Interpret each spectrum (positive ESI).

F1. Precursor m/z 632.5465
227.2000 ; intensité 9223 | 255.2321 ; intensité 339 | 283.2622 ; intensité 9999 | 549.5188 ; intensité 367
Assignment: Tentative composition C36H74NO7+. Estimated probability 0.70. It comes off at 652 s.
Peak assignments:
227.2000: C14H27O2+
283.2622: C18H35O2+

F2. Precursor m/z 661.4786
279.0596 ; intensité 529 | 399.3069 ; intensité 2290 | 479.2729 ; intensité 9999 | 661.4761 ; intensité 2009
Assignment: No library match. Tentative formulas, best first: C34H71NaO8P+, score 0.12. It comes off at 784 s.

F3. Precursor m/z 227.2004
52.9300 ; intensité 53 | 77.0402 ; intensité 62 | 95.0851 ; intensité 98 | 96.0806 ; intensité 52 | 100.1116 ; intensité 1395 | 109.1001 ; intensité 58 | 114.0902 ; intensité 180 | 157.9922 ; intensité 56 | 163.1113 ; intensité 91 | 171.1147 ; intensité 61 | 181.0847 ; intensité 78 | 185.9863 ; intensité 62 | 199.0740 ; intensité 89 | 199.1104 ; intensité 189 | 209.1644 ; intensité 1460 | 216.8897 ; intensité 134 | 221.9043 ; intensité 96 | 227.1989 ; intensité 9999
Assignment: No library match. No formula scored well. Low-mass fragments fit 95.0851 C7H11+. It comes off at 874 s.

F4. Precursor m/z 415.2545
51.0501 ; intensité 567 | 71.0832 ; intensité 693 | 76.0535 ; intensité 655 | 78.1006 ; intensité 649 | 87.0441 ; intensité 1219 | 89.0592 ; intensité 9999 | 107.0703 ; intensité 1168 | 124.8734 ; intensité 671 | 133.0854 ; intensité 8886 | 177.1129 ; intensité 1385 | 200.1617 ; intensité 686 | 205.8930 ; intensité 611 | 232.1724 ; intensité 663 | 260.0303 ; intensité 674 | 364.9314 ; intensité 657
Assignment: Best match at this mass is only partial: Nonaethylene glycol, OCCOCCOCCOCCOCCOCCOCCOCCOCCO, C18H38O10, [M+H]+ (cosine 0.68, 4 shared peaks). Tentative formulas, best first: C18H39O10+, score 0.41. Low-mass fragments fit 133.0854 C6H13O3+, 107.0703 C4H11O3+, 89.0592 C4H9O2+, 87.0441 C4H7O2+. Possible markers: 133.0854 (polyethylene glycol unit), 89.0592 (polyethylene glycol unit). It comes off at 944 s.

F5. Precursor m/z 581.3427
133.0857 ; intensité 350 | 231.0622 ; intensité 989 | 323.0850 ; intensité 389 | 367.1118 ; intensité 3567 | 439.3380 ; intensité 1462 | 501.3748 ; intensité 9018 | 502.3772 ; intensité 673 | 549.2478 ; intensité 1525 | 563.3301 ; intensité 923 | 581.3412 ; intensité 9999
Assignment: [M+Na]+ of C26H55O10P; a weak lead is CCCCCCCCCCCCCCOCCOCCOCCOCCOCCOCCOP(=O)(O)O or something close to it. Estimated probability 0.51. It comes off at 650 s.
Peak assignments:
323.0850: C10H21NaO8P+
367.1118: C12H25NaO9P+
439.3380: C24H48NaO5+
501.3748: C26H54NaO7+ loss of HPO3
563.3301: C26H53NaO9P+ loss of H2O
581.3412: C26H55NaO10P+ (precursor)
Candidates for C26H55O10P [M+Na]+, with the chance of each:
0.51 CCCCCCCCCCCCCCOCCOCCOCCOCCOCCOCCOP(=O)(O)O
0.49 none of these

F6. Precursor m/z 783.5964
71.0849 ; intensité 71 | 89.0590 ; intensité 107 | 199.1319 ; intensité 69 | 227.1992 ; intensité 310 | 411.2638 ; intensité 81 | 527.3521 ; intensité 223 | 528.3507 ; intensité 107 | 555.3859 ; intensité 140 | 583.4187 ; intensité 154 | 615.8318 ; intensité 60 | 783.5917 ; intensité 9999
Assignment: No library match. No formula scored well. Low-mass fragments fit 89.0590 C4H9O2+, 71.0849 C5H11+. Possible markers: 89.0590 (polyethylene glycol unit). It comes off at 672 s.

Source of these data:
Source given for the study: environmental samples
MS platform: LTQ Orbitrap Elite
Method: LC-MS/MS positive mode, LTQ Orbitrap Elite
Extract: PPL solid-phase extraction
Material: seawater or river water
Latitude and longitude as deposited: 32.63 N, 117.14 W
Setting: surf zone
Title: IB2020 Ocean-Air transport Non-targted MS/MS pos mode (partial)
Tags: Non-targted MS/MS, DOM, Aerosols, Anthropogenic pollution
